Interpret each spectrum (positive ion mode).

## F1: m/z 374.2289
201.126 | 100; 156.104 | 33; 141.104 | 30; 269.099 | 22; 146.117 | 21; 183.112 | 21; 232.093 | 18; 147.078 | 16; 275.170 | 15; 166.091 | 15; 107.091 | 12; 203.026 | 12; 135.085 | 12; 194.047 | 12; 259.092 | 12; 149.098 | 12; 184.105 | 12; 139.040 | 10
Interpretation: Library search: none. Formula: undetermined. Small ions: 149.098 C10H13O+. Retention 3.4 min.

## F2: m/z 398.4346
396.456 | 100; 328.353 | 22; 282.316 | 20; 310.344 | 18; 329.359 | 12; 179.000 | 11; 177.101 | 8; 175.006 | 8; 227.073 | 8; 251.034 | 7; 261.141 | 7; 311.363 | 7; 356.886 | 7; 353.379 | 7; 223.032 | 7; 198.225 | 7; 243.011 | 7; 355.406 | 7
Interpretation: Best ion formula, uncertain: C26H56NO+. Some main peaks are unassigned, so the spectrum may be mixed. Retention 10.6 min.

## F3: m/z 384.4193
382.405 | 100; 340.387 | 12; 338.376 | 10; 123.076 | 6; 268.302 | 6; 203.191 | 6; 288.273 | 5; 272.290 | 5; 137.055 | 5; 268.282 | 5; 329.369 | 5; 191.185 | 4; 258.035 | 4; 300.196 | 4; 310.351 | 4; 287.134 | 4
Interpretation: Best ion formula, uncertain: C25H54NO+. Retention 9.9 min.

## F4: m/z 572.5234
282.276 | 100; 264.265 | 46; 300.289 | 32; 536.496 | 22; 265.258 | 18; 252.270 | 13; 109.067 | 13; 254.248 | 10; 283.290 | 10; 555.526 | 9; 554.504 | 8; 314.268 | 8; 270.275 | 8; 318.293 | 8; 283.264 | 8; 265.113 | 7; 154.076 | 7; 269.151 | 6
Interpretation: The ion is C34H70NO5+. Some main peaks are unassigned, so the spectrum may be mixed. Retention 9.2 min.

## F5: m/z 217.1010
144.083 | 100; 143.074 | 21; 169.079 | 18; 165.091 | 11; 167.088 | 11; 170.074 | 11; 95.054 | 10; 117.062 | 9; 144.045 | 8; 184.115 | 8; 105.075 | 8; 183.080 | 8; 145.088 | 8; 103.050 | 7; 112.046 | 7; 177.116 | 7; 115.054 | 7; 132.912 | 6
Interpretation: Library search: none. Formula: undetermined. Small ions: 103.050 C3H7N2O2+. Retention 1.5 min.

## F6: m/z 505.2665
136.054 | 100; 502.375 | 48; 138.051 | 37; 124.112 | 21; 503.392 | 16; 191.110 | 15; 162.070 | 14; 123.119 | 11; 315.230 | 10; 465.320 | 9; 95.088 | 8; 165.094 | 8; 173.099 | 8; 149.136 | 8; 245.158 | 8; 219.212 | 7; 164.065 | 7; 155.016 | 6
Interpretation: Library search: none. Formula: undetermined. Small ions: 124.112 C8H14N+. Retention 7.3 min.

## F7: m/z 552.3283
184.073 | 100 C5H15NO4P+; 104.108 | 17 C5H14NO+; 149.061 | 16 C9H9O2+; 351.170 | 8; 169.132 | 7; 435.265 | 7 C25H40O4P+; 193.160 | 6 C13H21O+; 265.144 | 6 C15H21O4+; 198.096 | 6; 185.077 | 6; 377.175 | 6 C17H30O7P+; 258.108 | 6; 167.110 | 6; 287.080 | 5; 198.028 | 5; 239.065 | 5; 406.186 | 5; 111.079 | 5
Interpretation: Best ion formula, uncertain: C26H51NO9P+. Estimated probability 0.75. Retention 4.5 min.

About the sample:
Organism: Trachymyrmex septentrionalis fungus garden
Acquired on: maXis
Study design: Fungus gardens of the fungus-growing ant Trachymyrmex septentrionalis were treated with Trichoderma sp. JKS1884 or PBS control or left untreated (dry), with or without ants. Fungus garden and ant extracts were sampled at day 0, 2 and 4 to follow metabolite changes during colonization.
Time: day 0
Extract: dichloromethane:methanol 2:1
Material: fungus garden
Treatment: untreated (dry)
Data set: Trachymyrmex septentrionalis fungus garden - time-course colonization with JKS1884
